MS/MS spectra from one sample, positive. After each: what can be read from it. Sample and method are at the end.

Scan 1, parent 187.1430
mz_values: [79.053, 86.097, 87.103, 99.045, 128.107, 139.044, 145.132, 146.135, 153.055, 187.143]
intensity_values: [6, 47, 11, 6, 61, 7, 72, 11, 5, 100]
assignment: [null, "C5H12N+", null, null, "C7H14NO+", null, "C7H17N2O+", null, null, "C9H19N2O2+ (precursor)"]
Assignment: Tentatively N-(5-acetamidopentyl)acetamide, CC(=O)NCCCCCNC(C)=O (C9H18N2O2, [M+H]+). This scan alone may not settle the call. Estimated probability 0.56. Elutes at 0.8 min.
Candidates for C9H18N2O2 [M+H]+, with the chance of each: N-(5-acetamidopentyl)acetamide, CC(=O)NCCCCCNC(C)=O, p=56%; other, p=44%

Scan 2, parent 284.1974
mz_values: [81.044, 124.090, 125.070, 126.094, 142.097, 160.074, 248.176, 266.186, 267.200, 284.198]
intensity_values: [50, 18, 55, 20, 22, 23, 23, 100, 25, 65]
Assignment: Ranked ion formulas (unconfirmed): C14H26N3O3+ (score 0.78, explains 45%). The first would be C14H25N3O3 as [M+H]+. Under C14H26N3O3+: peaks explained: 266.186 C14H24N3O2+, 248.176 C14H22N3O+, 142.097 C6H12N3O+, 125.070 C6H9N2O+, 81.044 C4H5N2+. Losses from the precursor: H2O to 266.186, 2 H2O to 248.176. Elutes at 0.8 min.

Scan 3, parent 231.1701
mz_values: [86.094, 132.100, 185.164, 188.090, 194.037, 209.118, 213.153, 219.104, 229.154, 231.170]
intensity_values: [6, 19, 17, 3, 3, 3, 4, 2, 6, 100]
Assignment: Ion C11H23N2O3+, likely [M+H]+ of C11H22N2O3; structure open. Elutes at 0.8 min.

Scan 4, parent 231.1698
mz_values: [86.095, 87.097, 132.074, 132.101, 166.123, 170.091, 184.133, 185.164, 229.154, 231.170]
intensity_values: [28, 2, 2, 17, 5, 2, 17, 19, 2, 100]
assignment: ["C5H12N+", null, null, "C6H14NO2+", null, null, "C10H18NO2+", "C10H21N2O+", null, "C11H23N2O3+ (precursor)"]
Assignment: Ion C11H23N2O3+, likely [M+H]+ of C11H22N2O3; structure open. Class: Carboxylic acids and derivatives. Estimated probability 0.86. Elutes at 0.9 min.
Candidates for C11H22N2O3 [M+H]+, with the chance of each: Valylleucine, CC(C)CC(NC(=O)C(N)C(C)C)C(=O)O, p=10%; 2-(5-aminopentanoylamino)-4-methylpentanoic acid, CC(C)CC(NC(=O)CCCCN)C(=O)O, p=7%; other, p=83%

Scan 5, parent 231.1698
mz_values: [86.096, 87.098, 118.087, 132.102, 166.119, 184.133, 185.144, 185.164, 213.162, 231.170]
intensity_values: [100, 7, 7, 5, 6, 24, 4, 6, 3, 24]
assignment: ["C5H12N+", null, "C5H12NO2+", "C6H14NO2+", null, "C10H18NO2+", null, "C10H21N2O+", null, "C11H23N2O3+ (precursor)"]
Assignment: Ion C11H23N2O3+, likely [M+H]+ of C11H22N2O3; structure open. Class: Carboxylic acids and derivatives. Estimated probability 0.96. Elutes at 0.9 min.
Candidates for C11H22N2O3 [M+H]+, with the chance of each: CCCCNCC(=O)NC(C(=O)O)C(C)C, p=30%; Leucylvaline, CC(C)CC(N)C(=O)NC(C(=O)O)C(C)C, p=12%; H-Ile-Val-OH, CCC(C)C(N)C(=O)NC(C(=O)O)C(C)C, p=7%; Valylleucine, CC(C)CC(NC(=O)C(N)C(C)C)C(=O)O, p=4%; other, p=47%

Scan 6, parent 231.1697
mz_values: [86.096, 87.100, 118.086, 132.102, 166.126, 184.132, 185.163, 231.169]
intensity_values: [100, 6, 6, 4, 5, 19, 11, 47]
assignment: ["C5H12N+", null, "C5H12NO2+", "C6H14NO2+", null, "C10H18NO2+", null, "C11H23N2O3+ (precursor)"]
Assignment: Ion C11H23N2O3+, likely [M+H]+ of C11H22N2O3; structure open. Class: Carboxylic acids and derivatives. This scan alone may not settle the call. Estimated probability 0.93. Elutes at 0.9 min.
Candidates for C11H22N2O3 [M+H]+, with the chance of each: CCCCNCC(=O)NC(C(=O)O)C(C)C, p=30%; Leucylvaline, CC(C)CC(N)C(=O)NC(C(=O)O)C(C)C, p=11%; H-Ile-Val-OH, CCC(C)C(N)C(=O)NC(C(=O)O)C(C)C, p=6%; Valylleucine, CC(C)CC(NC(=O)C(N)C(C)C)C(=O)O, p=4%; other, p=49%

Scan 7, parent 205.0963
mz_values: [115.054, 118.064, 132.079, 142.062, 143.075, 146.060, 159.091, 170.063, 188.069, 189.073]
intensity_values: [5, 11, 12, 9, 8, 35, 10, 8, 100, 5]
assignment: ["C9H7+", "C8H8N+", null, null, null, "C9H8NO+", "C10H11N2+ tryptophan immonium", null, "C11H10NO2+", null]
Assignment: Likely Tryptophan, NC(Cc1c[nH]c2ccccc12)C(=O)O (C11H12N2O2, [M+H]+). Class: Indoles and derivatives. This scan alone may not settle the call. Estimated probability 0.79. Elutes at 0.9 min.
Candidates for C11H12N2O2 [M+H]+, with the chance of each: Tryptophan, NC(Cc1c[nH]c2ccccc12)C(=O)O, p=79%; other, p=21%

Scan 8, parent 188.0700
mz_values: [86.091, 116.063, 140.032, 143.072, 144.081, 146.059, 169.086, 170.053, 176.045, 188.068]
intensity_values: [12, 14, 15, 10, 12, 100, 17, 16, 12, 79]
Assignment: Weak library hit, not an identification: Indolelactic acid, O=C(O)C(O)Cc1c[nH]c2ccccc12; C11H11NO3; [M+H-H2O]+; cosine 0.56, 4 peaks. Ranked ion formulas (unconfirmed): C11H10NO2+ (score 0.29, explains 20%). Losses from the precursor: C2H2O to 146.059. Elutes at 0.9 min.

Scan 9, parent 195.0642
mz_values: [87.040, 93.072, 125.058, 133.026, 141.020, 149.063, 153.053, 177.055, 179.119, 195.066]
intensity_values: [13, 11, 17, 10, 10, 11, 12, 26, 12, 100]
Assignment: Tentative composition C10H11O4+. Elutes at 0.9 min.

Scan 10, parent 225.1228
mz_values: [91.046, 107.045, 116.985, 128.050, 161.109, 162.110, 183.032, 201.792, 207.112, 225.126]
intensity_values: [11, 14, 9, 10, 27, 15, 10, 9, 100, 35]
assignment: [null, "C2H7N2O3+", null, null, null, null, null, null, "C11H15N2O2+", null]
Assignment: Ion C11H17N2O3+, likely [M+H]+ of C11H16N2O3; structure open. Estimated probability 0.79. Elutes at 0.9 min.

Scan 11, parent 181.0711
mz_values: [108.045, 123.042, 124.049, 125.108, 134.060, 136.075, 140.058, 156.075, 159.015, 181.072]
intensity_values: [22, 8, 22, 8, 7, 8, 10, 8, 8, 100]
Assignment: Ion formula C7H9N4O2+; adduct and structure open. This scan alone may not settle the call. Elutes at 0.9 min.

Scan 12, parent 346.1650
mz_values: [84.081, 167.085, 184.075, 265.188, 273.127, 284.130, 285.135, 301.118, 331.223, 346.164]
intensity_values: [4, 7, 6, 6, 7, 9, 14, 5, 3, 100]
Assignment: Small ions: 84.081 C5H10N+. Commonly read as 84.081 (lysine or pipecolate immonium), though other structures fit. Elutes at 1.0 min.

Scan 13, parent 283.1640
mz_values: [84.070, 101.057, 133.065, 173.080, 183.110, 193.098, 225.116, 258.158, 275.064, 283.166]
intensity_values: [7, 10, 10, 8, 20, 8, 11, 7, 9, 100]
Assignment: Unassigned. Elutes at 1.0 min.

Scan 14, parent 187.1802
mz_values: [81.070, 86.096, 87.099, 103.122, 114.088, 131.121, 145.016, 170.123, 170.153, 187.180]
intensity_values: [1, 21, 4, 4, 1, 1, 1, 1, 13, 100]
assignment: ["C6H9+", "C5H12N+", null, "C5H15N2+", null, null, null, null, "C10H20NO+", "C10H23N2O+ (precursor)"]
Assignment: Ion C10H23N2O+, likely [M+H]+ of C10H22N2O; structure open. This scan alone may not settle the call. Estimated probability 0.93. Elutes at 1.0 min.

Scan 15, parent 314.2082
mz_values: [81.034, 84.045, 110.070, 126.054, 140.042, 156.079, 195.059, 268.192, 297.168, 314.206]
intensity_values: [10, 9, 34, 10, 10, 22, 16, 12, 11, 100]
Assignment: Small ions: 110.070 C5H8N3+, 81.034 C5H5O+. Commonly read as 110.070 (histidine immonium), though other structures fit. Elutes at 1.1 min.

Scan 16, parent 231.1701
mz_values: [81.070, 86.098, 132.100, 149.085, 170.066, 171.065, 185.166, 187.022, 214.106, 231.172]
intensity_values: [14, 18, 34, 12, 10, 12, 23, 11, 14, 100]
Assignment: Small ions: 81.070 C6H9+. Elutes at 1.1 min.

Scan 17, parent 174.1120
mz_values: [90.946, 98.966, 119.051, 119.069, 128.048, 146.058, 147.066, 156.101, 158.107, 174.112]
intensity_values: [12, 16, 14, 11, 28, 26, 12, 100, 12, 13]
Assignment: Ion C8H16NO3+, likely [M+H]+ of C8H15NO3; structure open. Elutes at 1.2 min.

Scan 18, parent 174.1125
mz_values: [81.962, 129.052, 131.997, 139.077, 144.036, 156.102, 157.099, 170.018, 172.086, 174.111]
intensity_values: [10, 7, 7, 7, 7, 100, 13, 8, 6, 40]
assignment: [null, null, null, null, null, "C8H14NO2+", null, null, null, "C8H16NO3+ (precursor)"]
Assignment: Ion C8H16NO3+, likely [M+H]+ of C8H15NO3; structure open. Estimated probability 0.89. Elutes at 1.2 min.
Candidates for C8H15NO3 [M+H]+, with the chance of each: swainsonine, OC1CN2CCCC(O)C2C1O, p=23%; other, p=77%

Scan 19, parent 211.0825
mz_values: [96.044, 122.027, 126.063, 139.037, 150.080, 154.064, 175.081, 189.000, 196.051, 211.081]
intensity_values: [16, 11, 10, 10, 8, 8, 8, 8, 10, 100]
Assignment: Tentatively 1,3,7-trimethyluric acid, Cn1c(=O)c2c(nc(O)n2C)n(C)c1=O or a related isomer (C8H10N4O3, [M+H]+). Elutes at 1.2 min.

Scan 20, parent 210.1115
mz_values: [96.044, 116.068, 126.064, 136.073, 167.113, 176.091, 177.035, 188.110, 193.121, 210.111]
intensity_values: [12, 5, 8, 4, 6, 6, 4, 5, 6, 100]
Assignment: Tentative composition C11H16NO3+. This scan alone may not settle the call. Elutes at 1.2 min.

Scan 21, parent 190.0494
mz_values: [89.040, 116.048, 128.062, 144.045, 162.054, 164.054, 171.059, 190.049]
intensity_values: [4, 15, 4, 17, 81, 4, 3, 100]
assignment: [null, null, null, "C9H6NO+", "C9H8NO2+", null, null, "C10H8NO3+ (precursor)"]
Assignment: Likely Kynurenic acid, O=C(O)c1cc(=O)c2ccccc2[nH]1 (C10H7NO3, [M+H]+). Class: Quinolines and derivatives. Estimated probability 0.78. Elutes at 1.3 min.
Candidates for C10H7NO3 [M+H]+, with the chance of each: Kynurenic acid, O=C(O)c1cc(=O)c2ccccc2[nH]1, p=78%; 8-hydroxy-2-quinolinecarboxylic acid, O=C(O)c1ccc2cccc(O)c2n1, p=5%; other, p=17%

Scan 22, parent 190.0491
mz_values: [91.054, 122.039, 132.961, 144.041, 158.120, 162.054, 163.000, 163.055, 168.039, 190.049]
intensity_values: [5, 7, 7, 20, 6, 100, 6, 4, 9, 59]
assignment: ["C7H7+", null, null, null, null, "C9H8NO2+", null, null, null, "C10H8NO3+ (precursor)"]
Assignment: Tentatively Kynurenic acid, O=C(O)c1cc(=O)c2ccccc2[nH]1 (C10H7NO3, [M+H]+). This scan alone may not settle the call. Estimated probability 0.59. Elutes at 1.3 min.
Candidates for C10H7NO3 [M+H]+, with the chance of each: Kynurenic acid, O=C(O)c1cc(=O)c2ccccc2[nH]1, p=59%; 8-hydroxy-2-quinolinecarboxylic acid, O=C(O)c1ccc2cccc(O)c2n1, p=4%; other, p=37%

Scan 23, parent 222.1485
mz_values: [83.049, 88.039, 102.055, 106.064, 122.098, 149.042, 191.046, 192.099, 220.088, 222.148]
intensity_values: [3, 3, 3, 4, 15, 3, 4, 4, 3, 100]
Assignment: Tentative composition C13H20NO2+. Elutes at 1.3 min.

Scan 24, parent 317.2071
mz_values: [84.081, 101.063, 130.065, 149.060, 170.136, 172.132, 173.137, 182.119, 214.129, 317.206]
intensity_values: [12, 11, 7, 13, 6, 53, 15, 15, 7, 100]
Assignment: Ranked ion formulas (unconfirmed): C15H29N2O5+ (score 0.15, explains 41%). Small ions: 84.081 C5H10N+. Commonly read as 84.081 (lysine or pipecolate immonium), though other structures fit. Elutes at 1.3 min.

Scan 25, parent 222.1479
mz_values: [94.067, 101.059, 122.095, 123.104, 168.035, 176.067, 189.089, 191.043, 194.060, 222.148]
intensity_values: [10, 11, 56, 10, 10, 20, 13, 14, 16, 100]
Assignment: Tentative composition C13H20NO2+. This scan alone may not settle the call. Elutes at 1.3 min.

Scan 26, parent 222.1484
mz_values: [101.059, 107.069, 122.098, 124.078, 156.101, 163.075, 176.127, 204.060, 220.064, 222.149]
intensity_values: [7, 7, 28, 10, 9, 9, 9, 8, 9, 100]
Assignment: Tentative composition C13H20NO2+. Elutes at 1.3 min.

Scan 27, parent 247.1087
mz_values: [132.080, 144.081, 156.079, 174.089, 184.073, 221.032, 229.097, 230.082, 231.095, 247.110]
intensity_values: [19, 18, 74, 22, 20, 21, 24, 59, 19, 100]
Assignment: Losses from the precursor: NH3 to 230.082, H2O to 229.097. Small ions: 144.081 C10H10N+, 132.080 C9H10N+. Elutes at 1.3 min.

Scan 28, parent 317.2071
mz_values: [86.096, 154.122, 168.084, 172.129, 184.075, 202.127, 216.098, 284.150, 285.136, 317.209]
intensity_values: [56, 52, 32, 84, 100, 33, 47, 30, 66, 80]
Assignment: Small ions: 154.122 C9H16NO+, 86.096 C5H12N+. Elutes at 1.3 min.

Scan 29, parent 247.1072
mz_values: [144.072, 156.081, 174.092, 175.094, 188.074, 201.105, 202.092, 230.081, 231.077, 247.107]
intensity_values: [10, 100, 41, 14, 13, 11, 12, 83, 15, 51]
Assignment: Ion formula C13H15N2O3+; adduct and structure open. Elutes at 1.3 min.

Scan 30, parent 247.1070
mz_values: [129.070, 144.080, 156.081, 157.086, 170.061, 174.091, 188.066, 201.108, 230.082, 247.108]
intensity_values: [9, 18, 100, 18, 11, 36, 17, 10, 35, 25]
assignment: ["C10H9+", "C10H10N+", "C11H10N+", null, null, "C11H12NO+", null, null, "C13H12NO3+", "C13H15N2O3+ (precursor)"]
Assignment: Ion formula C13H15N2O3+; adduct and structure open. This scan alone may not settle the call. Estimated probability 0.97. Elutes at 1.3 min.
